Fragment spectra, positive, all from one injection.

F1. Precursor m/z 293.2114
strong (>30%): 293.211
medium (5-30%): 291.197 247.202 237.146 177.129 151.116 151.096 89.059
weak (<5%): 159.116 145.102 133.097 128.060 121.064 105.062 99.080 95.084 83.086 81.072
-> Best ion formula, uncertain: C18H29O3+. RT 252 s.

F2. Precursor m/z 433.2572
strong (>30%): 433.257 [C23H38NaO6+ (precursor)]
medium (5-30%): 177.162
weak (<5%): 431.312 431.240 373.232 371.226 331.231 297.206 [C17H29O4+ (C6H9NaO2 lost)] 255.202 135.116 [C10H15+] 133.100 [C10H13+] 121.101 [C9H13+] 119.087 108.087 107.086 [C8H11+] 95.084 92.057 79.056
-> Best ion formula, uncertain: C23H38NaO6+. A better scan would help confirm this. Estimated probability 0.62. RT 250 s.

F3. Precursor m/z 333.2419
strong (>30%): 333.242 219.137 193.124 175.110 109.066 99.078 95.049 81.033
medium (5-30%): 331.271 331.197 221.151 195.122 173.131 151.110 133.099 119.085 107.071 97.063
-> Best ion formula, uncertain: C21H33O3+. RT 251 s.

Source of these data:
Organism: Homo sapiens
Acquired on: maXis
Extract: 90% ethanol
Material: feces (swab extract)
Project: AMG 500 09202016
MassIVE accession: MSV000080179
